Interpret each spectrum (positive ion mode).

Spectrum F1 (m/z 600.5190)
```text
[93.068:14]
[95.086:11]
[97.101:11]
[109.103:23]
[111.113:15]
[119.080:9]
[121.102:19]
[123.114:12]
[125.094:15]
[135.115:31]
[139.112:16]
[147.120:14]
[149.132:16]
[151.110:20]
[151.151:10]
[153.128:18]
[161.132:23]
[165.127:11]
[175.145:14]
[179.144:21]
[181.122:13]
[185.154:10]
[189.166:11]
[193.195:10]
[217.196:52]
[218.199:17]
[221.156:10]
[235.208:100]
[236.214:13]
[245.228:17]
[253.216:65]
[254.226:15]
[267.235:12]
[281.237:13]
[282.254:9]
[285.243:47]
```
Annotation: Composition C35H70NO6+; not identified further. This scan alone may not settle the call. Eluted at 561 s.

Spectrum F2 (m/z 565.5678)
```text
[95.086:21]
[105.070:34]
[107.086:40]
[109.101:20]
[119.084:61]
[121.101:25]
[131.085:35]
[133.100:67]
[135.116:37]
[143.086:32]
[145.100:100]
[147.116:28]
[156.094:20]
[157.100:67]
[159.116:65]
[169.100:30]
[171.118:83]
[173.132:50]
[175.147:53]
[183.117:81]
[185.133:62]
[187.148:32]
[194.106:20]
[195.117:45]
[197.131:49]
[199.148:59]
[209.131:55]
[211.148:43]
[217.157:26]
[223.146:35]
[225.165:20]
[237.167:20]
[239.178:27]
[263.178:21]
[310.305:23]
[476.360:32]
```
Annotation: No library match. Formula: undetermined. Low-mass fragments fit 173.132 C13H17+, 143.086 C11H11+, 131.085 C10H11+, 121.101 C9H13+, 105.070 C8H9+, 95.086 C7H11+. Eluted at 584 s.

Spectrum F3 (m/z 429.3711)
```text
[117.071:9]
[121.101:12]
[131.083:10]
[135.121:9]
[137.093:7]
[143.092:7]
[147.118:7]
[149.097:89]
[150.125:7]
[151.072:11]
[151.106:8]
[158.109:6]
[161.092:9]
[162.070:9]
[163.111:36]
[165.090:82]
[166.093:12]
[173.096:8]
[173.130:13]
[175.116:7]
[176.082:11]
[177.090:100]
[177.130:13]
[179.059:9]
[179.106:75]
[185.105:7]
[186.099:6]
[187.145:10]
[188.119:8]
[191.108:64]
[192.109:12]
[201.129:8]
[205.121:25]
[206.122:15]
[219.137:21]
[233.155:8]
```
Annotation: Composition C29H49O2+; not identified further. This scan alone may not settle the call. Eluted at 620 s.

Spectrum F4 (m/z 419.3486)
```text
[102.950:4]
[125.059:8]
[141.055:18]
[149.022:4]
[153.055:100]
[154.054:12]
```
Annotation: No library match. Formula: undetermined. Low-mass fragments fit 153.055 C8H9O3+, 141.055 C7H9O3+. Eluted at 621 s.

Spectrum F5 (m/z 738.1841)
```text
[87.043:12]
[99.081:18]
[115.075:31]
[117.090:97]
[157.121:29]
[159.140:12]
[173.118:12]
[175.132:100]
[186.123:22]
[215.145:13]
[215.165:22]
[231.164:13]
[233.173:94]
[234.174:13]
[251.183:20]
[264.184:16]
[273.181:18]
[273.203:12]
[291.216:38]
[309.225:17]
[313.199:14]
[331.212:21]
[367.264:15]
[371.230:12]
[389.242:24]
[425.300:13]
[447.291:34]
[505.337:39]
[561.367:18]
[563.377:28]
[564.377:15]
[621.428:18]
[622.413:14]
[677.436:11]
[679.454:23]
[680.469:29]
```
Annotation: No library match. Formula: undetermined. Low-mass fragments fit 115.075 C6H11O2+, 99.081 C6H11O+. Eluted at 631 s.

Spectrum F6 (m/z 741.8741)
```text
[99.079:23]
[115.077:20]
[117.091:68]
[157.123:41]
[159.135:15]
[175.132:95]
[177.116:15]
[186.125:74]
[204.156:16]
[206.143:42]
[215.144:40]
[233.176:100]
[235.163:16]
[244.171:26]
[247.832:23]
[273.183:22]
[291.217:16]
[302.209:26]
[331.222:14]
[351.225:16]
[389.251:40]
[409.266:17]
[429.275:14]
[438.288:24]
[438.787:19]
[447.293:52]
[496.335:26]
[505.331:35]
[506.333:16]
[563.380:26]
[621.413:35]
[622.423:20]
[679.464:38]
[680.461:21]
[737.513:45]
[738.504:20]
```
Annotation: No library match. Formula: undetermined. Low-mass fragments fit 157.123 C9H17O2+, 117.091 C6H13O2+. Eluted at 645 s.

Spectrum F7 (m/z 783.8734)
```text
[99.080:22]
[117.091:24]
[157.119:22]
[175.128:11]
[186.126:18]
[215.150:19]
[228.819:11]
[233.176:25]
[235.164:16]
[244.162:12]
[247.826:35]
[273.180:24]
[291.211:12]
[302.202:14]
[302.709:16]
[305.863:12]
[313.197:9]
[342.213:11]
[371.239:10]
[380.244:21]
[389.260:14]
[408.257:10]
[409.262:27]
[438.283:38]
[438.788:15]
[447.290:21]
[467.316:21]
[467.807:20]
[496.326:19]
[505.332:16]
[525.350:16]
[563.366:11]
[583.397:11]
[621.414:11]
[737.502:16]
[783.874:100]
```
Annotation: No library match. Formula: undetermined. Low-mass fragments fit 117.091 C6H13O2+, 99.080 C6H11O+. Eluted at 752 s.

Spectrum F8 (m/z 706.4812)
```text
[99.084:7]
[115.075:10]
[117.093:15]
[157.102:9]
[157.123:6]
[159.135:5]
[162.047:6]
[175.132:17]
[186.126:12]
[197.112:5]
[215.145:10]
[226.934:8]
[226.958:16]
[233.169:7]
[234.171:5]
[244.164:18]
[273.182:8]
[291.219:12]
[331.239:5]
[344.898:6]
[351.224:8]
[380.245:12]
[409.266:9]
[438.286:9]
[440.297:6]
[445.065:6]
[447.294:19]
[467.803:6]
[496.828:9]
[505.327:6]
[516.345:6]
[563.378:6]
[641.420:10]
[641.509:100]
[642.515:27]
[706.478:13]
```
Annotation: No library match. Formula: undetermined. Low-mass fragments fit 157.123 C9H17O2+, 115.075 C6H11O2+. Eluted at 761 s.

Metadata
Source: Mus musculus
Instrument: maXis
Preparation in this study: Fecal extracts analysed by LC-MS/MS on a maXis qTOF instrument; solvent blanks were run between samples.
Material: feces
Treatment: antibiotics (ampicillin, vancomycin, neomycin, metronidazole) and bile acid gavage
Method: maXis qTOF, LC-MS/MS
Data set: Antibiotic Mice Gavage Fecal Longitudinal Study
